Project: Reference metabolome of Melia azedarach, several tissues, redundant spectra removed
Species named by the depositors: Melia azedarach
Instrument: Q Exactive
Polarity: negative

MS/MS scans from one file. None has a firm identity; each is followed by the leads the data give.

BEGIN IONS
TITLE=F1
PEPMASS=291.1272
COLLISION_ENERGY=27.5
96.960 100 HO4S-
291.127 82 C13H23O5S- precursor
END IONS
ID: Ion C13H23O5S-, likely [M-H]- of C13H24O5S; structure open.

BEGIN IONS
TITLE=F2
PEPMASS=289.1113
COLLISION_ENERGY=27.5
79.957 9
96.960 100 HO4S-
289.111 65 C13H21O5S- precursor
END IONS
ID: Ion C13H21O5S-, likely [M-H]- of C13H22O5S; structure open.

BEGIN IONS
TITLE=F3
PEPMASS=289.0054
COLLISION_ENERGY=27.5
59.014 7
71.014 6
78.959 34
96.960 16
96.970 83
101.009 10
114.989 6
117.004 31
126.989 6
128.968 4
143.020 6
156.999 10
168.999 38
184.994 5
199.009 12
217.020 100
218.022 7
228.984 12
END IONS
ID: Neutral losses: C2H4O2 to 228.984. Low-mass fragments fit 71.014 C3H3O2-, 59.014 C2H3O2-.

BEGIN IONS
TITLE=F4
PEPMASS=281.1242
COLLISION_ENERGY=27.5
59.014 100 C2H3O2-
END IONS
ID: Ion C11H21O8-, likely [M+CH3COO]- of C9H18O6; structure open.
Chance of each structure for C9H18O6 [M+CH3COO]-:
- 2-(hydroxymethyl)-6-propan-2-yloxyoxane-3,4,5-triol, CC(C)OC1OC(CO)C(O)C(O)C1O (0.11)
- 2,5-bis(hydroxymethyl)-2-propan-2-yloxyoxolane-3,4-diol, CC(C)OC1(CO)OC(CO)C(O)C1O (0.04)
- something else (0.85)

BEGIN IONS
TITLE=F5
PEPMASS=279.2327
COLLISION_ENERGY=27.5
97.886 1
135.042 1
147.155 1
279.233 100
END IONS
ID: Ion formula probably C18H31O2-.

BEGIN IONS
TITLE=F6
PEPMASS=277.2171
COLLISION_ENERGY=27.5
59.014 1 C2H3O2-
275.199 1
277.217 100 C18H29O2- precursor
END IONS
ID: Ion C18H29O2-, likely [M-H]- of C18H30O2; structure open.

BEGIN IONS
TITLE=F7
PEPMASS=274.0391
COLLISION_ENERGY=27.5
79.957 18
80.965 14 HO3S-
124.007 100 C2H6NO3S-
177.043 5
259.015 12 C9H9NO6S-•
274.039 64 C10H12NO6S- precursor
END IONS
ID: A weak lead: FA 8:4;O2 amide of taurine, C10H13NO6S, [M-H]-.

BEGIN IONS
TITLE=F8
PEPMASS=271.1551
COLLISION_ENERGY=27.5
58.006 5
59.014 16 C2H3O2-
69.035 2 C4H5O-
71.014 2 C3H3O2-
73.029 3 C3H5O2-
97.066 12 C6H9O-
108.022 3
109.066 3 C7H9O-
111.082 37 C7H11O-
113.061 10 C6H9O2-
121.066 3 C8H9O-
127.077 6 C7H11O2-
135.082 8 C9H11O-
137.061 3 C8H9O2-
139.077 8 C8H11O2-
141.056 13 C7H9O3-
143.071 4 C7H11O3-
155.072 12 C8H11O3-
173.133 3 C13H17- (CH6O5 lost)
174.017 6
253.145 5 C14H21O4- (H2O lost)
271.155 100 C14H23O5- precursor
END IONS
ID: A weak lead: FA 14:2;O3, C14H24O5, [M-H]-.

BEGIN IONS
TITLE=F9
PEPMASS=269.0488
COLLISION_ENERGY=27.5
120.997 100 C3H5O3S-
END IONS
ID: Ion formula probably C12H13O5S-.

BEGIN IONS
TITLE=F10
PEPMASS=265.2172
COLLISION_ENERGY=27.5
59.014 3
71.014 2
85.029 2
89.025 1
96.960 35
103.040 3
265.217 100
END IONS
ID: Ion formula probably C17H29O2-.

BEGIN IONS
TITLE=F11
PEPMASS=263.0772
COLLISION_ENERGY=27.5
59.014 100 C2H3O2-
114.020 5
END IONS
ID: Ion C10H15O8-, likely [M-H]- of C10H16O8; structure open.

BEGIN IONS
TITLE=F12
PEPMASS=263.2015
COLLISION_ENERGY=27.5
59.014 2 C2H3O2-
71.014 1 C3H3O2-
219.211 1
245.190 1
261.186 1
263.201 100 C17H27O2- precursor
END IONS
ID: A weak lead: FA 17:3, C17H28O2, [M-H]-.

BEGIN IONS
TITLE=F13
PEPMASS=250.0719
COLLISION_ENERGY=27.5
58.030 26 C2H4NO-
70.030 9 C3H4NO-
72.009 8 C2H2NO2-
88.040 12 C3H6NO2-
91.055 8 C7H7-
132.030 15 C4H6NO4-
147.045 38 C9H7O2-
164.072 100 C9H10NO2- (C3H2O3 lost)
206.082 87 C11H12NO3- (CO2 lost)
END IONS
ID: [M-H]- of C12H13NO5, probably n-carboxyacetyl-d-phenylalanine, O=C(O)CC(=O)NC(Cc1ccccc1)C(=O)O. Likely class: Carboxylic acids and derivatives.
Chance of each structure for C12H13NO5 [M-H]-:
- n-carboxyacetyl-d-phenylalanine, O=C(O)CC(=O)NC(Cc1ccccc1)C(=O)O (0.70)
- something else (0.30)

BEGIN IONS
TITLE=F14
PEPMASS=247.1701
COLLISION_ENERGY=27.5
70.007 1
71.014 3 C3H3O2-
103.040 1
247.170 100 C16H23O2- precursor
END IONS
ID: Ion formula probably C16H23O2-.

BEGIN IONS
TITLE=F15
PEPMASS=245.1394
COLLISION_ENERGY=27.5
59.014 34 C2H3O2-
136.053 7
165.129 5 C11H17O- (CH4O4 lost)
166.051 100
183.139 29 C11H19O2- (CH2O3 lost)
185.118 98 C10H17O3- (C2H4O2 lost)
209.118 5
227.129 12 C12H19O4- (H2O lost)
245.139 74 C12H21O5- precursor
END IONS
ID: Composition C12H21O5-; not identified further. Likely class: Hydroxy acids and derivatives.
